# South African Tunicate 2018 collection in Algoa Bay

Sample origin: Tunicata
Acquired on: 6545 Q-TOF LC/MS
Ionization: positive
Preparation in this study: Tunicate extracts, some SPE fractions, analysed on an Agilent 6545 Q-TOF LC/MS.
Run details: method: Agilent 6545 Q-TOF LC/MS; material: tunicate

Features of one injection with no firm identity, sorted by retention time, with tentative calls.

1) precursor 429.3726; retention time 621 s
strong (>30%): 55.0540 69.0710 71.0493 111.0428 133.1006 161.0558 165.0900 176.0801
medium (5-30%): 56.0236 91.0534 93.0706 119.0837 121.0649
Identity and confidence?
Tentative composition C29H49O2+. (p = 0.82).
Peak formulas, by exact mass: 165.0900 = C10H13O2+; 133.1006 = C10H13+; 121.0649 = C8H9O+; 93.0706 = C7H9+; 91.0534 = C7H7+; 71.0493 = C4H7O+; 55.0540 = C4H7+

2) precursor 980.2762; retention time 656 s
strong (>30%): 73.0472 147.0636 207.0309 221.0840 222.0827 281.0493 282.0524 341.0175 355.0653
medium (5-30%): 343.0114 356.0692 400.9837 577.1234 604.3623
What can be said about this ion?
Likely siloxane background ion. (p = 0.95)

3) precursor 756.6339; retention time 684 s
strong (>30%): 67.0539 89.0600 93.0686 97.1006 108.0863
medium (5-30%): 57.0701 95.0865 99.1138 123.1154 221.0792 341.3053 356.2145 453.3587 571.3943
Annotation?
Tentative composition C44H86NO8+. (p = 0.80).
Peak formulas, by exact mass: 453.3587 = C27H49O5+; 341.3053 = C21H41O3+; 97.1006 = C7H13+; 67.0539 = C5H7+; 57.0701 = C4H9+

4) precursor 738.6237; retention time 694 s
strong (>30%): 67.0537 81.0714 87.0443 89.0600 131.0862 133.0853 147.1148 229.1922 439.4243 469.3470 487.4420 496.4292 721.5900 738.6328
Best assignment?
By mass alone: 131.0862 C10H11+, 89.0600 C4H9O2+, 87.0443 C4H7O2+, 67.0537 C5H7+. Possible markers: 89.0600 (polyethylene glycol unit). No confident formula. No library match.

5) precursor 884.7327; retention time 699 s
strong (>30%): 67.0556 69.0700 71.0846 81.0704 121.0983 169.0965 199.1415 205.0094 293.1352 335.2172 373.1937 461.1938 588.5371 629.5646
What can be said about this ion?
Tentative composition C55H98NO7+.

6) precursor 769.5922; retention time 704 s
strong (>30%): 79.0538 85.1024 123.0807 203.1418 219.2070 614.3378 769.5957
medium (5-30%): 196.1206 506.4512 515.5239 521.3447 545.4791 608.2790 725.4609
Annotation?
By mass alone: 123.0807 C8H11O+, 79.0538 C6H7+. No confident formula. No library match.

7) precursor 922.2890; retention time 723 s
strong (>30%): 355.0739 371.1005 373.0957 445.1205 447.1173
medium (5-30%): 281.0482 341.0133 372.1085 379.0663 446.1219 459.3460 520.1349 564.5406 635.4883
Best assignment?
Likely siloxane background ion. A better scan would help confirm this. (p = 0.93)

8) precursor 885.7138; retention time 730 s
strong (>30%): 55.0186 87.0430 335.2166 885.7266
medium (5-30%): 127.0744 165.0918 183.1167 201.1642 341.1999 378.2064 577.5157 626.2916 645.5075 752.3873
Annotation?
By mass alone: 165.0918 C10H13O2+, 55.0186 C3H3O+. No confident formula. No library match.
